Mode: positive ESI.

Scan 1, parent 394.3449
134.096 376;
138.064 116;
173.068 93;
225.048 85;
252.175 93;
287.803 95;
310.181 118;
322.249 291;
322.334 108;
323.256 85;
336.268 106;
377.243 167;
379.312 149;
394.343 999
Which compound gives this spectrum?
Peaks explained: 336.268 C24H34N+, 252.175 C18H22N+, 134.096 C9H12N+. [M+H]+ of C28H43N; a weak lead is DODPA, CC(C)(C)CC(C)(C)c1ccc(Nc2ccc(C(C)(C)CC(C)(C)C)cc2)cc1 or something close to it. RT 13.2 min.

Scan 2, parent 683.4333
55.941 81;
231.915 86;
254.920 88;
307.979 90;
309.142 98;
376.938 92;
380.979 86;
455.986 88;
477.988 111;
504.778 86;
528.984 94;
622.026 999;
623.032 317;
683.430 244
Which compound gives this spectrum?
Best ion formula, uncertain: C35H64NaO11+. Another ion of the same compound would help confirm this. Much of the strong signal is not assigned to this ion. RT 9.5 min.

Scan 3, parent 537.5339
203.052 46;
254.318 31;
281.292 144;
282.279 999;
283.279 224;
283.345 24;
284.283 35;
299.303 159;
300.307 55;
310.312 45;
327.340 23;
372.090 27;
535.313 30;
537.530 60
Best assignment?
[M+H]+ of C34H68N2O2; a weak lead is N-[2-(hexadecanoylamino)ethyl]hexadecanamide, CCCCCCCCCCCCCCCC(=O)NCCNC(=O)CCCCCCCCCCCCCCC or something close to it. This scan alone may not settle the call. RT 12.7 min.
Chance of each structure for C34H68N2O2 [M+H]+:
N-[2-(hexadecanoylamino)ethyl]hexadecanamide, CCCCCCCCCCCCCCCC(=O)NCCNC(=O)CCCCCCCCCCCCCCC: 0.70
something else: 0.30

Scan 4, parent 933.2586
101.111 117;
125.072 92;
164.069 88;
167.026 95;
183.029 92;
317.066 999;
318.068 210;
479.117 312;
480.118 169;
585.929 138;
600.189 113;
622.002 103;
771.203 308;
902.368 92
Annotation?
Neutral losses: C6H10O5 to 771.203. Fragment formulas: 479.117 C22H23O12+, 317.066 C16H13O7+. Likely Petunidin-3-coumaroyl rutinoside-5-glucoside, COc1cc(-c2[o+]c3cc(O)cc(OC4OC(CO)C(O)C(O)C4O)c3cc2OC2OC(COC3OC(C)C(OC(=O)C=Cc4ccc(O)cc4)C(O)C3O)C(O)C(O)C2O)cc(O)c1O or a close isomer (C43H49O23, [M]+). RT 4.9 min.
Chance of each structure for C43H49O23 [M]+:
Petunidin-3-coumaroyl rutinoside-5-glucoside, COc1cc(-c2[o+]c3cc(O)cc(OC4OC(CO)C(O)C(O)C4O)c3cc2OC2OC(COC3OC(C)C(OC(=O)C=Cc4ccc(O)cc4)C(O)C3O)C(O)C(O)C2O)cc(O)c1O: 0.43
COc1cc(-c2[o+]c3cc(O)cc(OC4OC(CO)C(O)C(O)C4O)c3cc2OC2OC(COC3OC(C)C(O)C(O)C3O)C(O)C(OC(=O)C=Cc3ccc(O)cc3)C2O)cc(O)c1O: 0.04
COc1cc(-c2[o+]c3cc(O)cc(OC4OC(O)C(O)C(O)C4CO)c3cc2OC2OC(COC3OC(C)C(OC(=O)C=Cc4ccc(O)cc4)C(O)C3O)C(O)C(O)C2O)cc(O)c1O: 0.03
something else: 0.50

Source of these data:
Acquired on: maXis Impact
Run type: blank
Method: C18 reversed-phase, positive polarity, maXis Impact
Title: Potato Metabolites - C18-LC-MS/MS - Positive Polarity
